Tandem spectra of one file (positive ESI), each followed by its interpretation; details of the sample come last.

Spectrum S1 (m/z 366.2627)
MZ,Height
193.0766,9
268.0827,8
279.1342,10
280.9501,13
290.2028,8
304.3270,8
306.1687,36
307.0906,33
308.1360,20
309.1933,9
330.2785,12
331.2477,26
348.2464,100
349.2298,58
Best ion formula, uncertain: C21H36NO4+. Some main peaks are unassigned, so the spectrum may be mixed. Retention time: 29.5 min.

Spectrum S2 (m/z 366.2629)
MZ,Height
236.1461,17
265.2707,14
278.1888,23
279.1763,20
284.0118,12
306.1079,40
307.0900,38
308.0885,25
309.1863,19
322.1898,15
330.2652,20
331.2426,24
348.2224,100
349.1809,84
Best ion formula, uncertain: C21H36NO4+. Some main peaks are unassigned, so the spectrum may be mixed. Retention time: 30.0 min.

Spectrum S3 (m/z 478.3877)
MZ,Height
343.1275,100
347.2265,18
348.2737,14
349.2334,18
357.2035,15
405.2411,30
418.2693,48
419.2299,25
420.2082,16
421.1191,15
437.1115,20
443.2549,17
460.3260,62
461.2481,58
Best ion formula, uncertain: C29H52NO4+. Some main peaks are unassigned, so the spectrum may be mixed. Retention time: 30.6 min.

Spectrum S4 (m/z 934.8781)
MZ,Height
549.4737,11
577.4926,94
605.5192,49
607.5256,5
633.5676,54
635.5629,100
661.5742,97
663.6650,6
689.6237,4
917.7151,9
Ion formula C59H116NO6+; adduct and structure open. A better scan would help confirm this. Some main peaks are unassigned, so the spectrum may be mixed. Retention time: 29.8 min.

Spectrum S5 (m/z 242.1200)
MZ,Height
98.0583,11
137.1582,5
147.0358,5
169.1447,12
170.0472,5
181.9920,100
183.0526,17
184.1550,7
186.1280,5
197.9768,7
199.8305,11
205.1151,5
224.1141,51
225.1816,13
Best ion formula, uncertain: C12H20NO2S+. A better scan would help confirm this. Some main peaks are unassigned, so the spectrum may be mixed. Retention time: 29.8 min.

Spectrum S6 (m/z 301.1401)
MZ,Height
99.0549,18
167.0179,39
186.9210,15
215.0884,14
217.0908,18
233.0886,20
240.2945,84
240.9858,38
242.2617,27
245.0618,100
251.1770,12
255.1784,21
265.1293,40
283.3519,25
Best ion formula, uncertain: C16H22NaO4+. A better scan would help confirm this. Retention time: 30.4 min.

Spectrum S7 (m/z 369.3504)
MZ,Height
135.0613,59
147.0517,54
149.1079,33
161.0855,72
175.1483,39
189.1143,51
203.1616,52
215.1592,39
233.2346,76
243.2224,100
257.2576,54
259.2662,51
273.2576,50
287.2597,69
Ion formula C27H45+; adduct and structure open. A better scan would help confirm this. Some main peaks are unassigned, so the spectrum may be mixed. Retention time: 29.7 min.

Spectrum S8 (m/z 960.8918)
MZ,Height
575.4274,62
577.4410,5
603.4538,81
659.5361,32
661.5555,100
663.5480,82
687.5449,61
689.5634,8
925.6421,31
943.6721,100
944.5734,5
Ion formula C61H118NO6+; adduct and structure open. A better scan would help confirm this. Some main peaks are unassigned, so the spectrum may be mixed. Retention time: 29.9 min.

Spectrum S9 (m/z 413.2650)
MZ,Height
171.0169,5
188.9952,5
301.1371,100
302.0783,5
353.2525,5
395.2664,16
Best ion formula, uncertain: C24H38NaO4+. Some main peaks are unassigned, so the spectrum may be mixed. Retention time: 29.9 min.

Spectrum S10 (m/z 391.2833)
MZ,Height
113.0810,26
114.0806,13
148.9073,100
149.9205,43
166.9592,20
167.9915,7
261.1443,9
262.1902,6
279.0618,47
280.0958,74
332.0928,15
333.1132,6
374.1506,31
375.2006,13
Best ion formula, uncertain: C24H39O4+. Some main peaks are unassigned, so the spectrum may be mixed. Retention time: 30.3 min.

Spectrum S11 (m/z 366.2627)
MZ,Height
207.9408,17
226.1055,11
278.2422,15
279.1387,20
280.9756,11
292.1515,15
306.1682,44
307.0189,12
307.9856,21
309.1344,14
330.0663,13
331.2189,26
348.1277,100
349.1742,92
Best ion formula, uncertain: C21H36NO4+. Some main peaks are unassigned, so the spectrum may be mixed. Retention time: 30.4 min.

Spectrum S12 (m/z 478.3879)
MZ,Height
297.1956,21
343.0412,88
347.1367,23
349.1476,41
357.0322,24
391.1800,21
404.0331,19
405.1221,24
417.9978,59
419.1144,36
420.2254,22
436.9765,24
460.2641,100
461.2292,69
Best ion formula, uncertain: C29H52NO4+. Some main peaks are unassigned, so the spectrum may be mixed. Retention time: 30.2 min.

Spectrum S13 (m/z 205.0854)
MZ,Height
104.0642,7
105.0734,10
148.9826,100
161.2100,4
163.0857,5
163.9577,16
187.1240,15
Best ion formula, uncertain: C12H13O3+. A better scan would help confirm this. Some main peaks are unassigned, so the spectrum may be mixed. Retention time: 30.3 min.

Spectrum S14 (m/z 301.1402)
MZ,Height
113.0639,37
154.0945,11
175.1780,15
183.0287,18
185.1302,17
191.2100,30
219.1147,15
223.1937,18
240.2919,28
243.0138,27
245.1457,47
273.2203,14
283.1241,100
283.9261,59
Best ion formula, uncertain: C16H22NaO4+. A better scan would help confirm this. Retention time: 29.5 min.

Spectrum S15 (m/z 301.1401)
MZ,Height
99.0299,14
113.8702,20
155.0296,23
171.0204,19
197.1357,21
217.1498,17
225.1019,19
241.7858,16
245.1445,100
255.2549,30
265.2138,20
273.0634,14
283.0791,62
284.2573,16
Best ion formula, uncertain: C16H22NaO4+. A better scan would help confirm this. Retention time: 29.9 min.

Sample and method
Acquired on: LTQ Velos ETD
This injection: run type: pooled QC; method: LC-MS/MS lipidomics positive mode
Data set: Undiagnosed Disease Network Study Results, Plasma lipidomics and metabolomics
